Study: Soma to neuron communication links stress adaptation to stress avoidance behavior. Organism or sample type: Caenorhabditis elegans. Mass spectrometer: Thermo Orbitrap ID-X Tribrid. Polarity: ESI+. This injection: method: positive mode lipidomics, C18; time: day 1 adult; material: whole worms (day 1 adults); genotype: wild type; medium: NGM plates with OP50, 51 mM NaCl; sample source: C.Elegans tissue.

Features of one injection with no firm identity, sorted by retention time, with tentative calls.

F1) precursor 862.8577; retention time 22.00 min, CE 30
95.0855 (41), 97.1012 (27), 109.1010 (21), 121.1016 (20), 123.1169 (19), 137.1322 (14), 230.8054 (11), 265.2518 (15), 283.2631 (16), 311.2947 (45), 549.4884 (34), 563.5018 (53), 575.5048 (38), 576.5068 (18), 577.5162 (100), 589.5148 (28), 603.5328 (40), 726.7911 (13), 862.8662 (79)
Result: Fragments with one fitting formula: 137.1322 C10H17+, 123.1169 C9H15+, 109.1010 C8H13+, 97.1012 C7H13+, 95.0855 C7H11+. No formula scored well. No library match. The spectrum may be mixed.

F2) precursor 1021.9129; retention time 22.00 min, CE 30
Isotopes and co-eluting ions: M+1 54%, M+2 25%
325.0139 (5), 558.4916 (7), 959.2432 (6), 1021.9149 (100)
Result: Composition C65H122NaO6+; not identified further. This ion alone may not settle the call.

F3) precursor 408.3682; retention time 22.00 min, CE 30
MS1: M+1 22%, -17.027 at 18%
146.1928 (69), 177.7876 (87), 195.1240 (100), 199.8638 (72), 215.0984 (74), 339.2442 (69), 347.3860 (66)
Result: Best ion formula, uncertain: C22H50NO5+. A better scan would help confirm this. Much of the strong signal is not assigned to this ion.

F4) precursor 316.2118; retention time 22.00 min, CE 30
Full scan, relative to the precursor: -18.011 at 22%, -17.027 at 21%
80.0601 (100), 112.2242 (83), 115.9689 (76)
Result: Best ion formula, uncertain: C16H30NO5+. A better scan would help confirm this. Much of the strong signal is not assigned to this ion.

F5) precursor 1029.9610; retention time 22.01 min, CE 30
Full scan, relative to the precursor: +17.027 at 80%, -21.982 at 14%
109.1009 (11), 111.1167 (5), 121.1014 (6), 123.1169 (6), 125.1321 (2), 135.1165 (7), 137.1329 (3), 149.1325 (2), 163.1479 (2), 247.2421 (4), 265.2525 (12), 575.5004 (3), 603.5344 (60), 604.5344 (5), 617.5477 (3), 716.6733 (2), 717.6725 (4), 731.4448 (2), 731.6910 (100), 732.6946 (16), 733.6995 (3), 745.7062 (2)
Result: Best ion formula, uncertain: C66H126NO6+.

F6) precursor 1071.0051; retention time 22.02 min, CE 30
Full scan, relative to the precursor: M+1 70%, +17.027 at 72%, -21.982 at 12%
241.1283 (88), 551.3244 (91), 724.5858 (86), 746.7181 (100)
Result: Best ion formula, uncertain: C69H132NO6+. Much of the strong signal is not assigned to this ion.

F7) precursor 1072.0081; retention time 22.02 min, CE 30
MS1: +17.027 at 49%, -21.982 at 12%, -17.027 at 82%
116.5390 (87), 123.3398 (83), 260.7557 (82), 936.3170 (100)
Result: Best ion formula, uncertain: C69H132NO6+. What was isolated is the M+1 isotope of that ion.

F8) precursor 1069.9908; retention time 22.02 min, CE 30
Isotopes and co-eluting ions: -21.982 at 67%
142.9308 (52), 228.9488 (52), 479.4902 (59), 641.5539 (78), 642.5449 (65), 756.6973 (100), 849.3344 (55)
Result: Best ion formula, uncertain: C69H130NO6+. What was isolated is the M+1 isotope of that ion.

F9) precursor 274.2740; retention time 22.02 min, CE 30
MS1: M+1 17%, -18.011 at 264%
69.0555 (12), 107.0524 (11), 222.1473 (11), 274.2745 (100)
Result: Best ion formula, uncertain: C16H36NO2+.

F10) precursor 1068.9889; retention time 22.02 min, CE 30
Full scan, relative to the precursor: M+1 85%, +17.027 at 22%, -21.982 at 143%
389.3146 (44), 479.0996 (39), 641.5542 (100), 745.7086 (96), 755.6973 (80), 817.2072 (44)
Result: Best ion formula, uncertain: C69H130NO6+.

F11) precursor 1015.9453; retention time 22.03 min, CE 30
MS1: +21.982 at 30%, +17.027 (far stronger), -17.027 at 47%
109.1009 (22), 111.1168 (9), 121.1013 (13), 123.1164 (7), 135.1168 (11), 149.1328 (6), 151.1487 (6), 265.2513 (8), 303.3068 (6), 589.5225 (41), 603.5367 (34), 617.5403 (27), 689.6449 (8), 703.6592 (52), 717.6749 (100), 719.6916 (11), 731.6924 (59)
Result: Best ion formula, uncertain: C65H124NO6+.

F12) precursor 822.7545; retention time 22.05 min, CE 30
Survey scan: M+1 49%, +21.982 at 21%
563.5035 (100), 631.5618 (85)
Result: Best ion formula, uncertain: C51H100NO6+.
Fragment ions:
- m/z 563.5035 C36H67O4+

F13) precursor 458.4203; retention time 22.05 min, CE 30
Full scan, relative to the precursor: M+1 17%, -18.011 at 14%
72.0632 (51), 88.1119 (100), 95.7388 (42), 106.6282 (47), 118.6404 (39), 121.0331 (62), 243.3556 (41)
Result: Best ion formula, uncertain: C27H56NO4+. A better scan would help confirm this. Much of the strong signal is not assigned to this ion.

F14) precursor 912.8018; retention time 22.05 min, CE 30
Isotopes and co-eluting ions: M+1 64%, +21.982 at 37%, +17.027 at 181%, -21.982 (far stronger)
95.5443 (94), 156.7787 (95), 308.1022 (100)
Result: Best ion formula, uncertain: C58H106NO6+. A better scan would help confirm this. Much of the strong signal is not assigned to this ion.

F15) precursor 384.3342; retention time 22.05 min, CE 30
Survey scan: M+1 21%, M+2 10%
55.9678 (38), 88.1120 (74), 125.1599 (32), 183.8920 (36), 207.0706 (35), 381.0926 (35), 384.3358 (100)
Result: Best ion formula, uncertain: C27H43O+. What was isolated is the M+1 isotope of that ion.

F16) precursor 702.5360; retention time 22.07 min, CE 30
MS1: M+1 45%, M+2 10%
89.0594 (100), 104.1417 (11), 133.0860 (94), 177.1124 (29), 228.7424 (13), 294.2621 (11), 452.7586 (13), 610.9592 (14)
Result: C35H76NO12+; most likely C35H72O12 as [M+NH4]+. No structure assigned. Class: Organooxygen compounds. (p = 0.82).
Fragment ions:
- m/z 89.0594 C4H9O2+
- m/z 133.0860 C6H13O3+
- m/z 177.1124 C8H17O4+
Possible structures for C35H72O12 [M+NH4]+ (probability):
- CCCCCCCCCCCCCOCCOCCOCCOCCOCCOCCOCCOCCOCCOCCOCCO 0.46
- CC(C)CCCCCCCCCCOCCOCCOCCOCCOCCOCCOCCOCCOCCOCCOCCO 0.04
- other 0.50

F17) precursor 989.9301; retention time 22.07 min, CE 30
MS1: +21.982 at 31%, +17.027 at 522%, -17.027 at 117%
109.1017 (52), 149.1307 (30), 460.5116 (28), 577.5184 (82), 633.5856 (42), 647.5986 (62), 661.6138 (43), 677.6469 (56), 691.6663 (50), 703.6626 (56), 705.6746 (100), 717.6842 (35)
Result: Best ion formula, uncertain: C63H122NO6+. What was isolated is the M+1 isotope of that ion.

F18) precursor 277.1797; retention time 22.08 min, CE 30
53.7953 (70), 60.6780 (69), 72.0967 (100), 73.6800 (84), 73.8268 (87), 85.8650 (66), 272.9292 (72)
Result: Best ion formula, uncertain: C17H25O3+. This ion alone may not settle the call. Much of the strong signal is not assigned to this ion. The spectrum may be mixed.

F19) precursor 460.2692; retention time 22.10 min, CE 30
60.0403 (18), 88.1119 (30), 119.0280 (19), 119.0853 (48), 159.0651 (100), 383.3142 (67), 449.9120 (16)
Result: Fragments with one fitting formula: 159.0651 C7H11O4+, 119.0853 C9H11+, 88.1119 C5H14N+. No formula scored well. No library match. The spectrum may be mixed.

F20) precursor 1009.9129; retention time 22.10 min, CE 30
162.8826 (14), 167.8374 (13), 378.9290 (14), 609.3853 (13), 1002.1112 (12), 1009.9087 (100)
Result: Best ion formula, uncertain: C64H122NaO6+. This ion alone may not settle the call.

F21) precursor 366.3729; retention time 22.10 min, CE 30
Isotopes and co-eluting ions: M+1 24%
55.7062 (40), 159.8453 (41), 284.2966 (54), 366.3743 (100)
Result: Best ion formula, uncertain: C24H48NO+. A better scan would help confirm this.

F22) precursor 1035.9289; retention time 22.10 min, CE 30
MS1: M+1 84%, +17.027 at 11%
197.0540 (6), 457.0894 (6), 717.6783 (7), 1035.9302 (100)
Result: Composition C66H124NaO6+; not identified further. This ion alone may not settle the call.
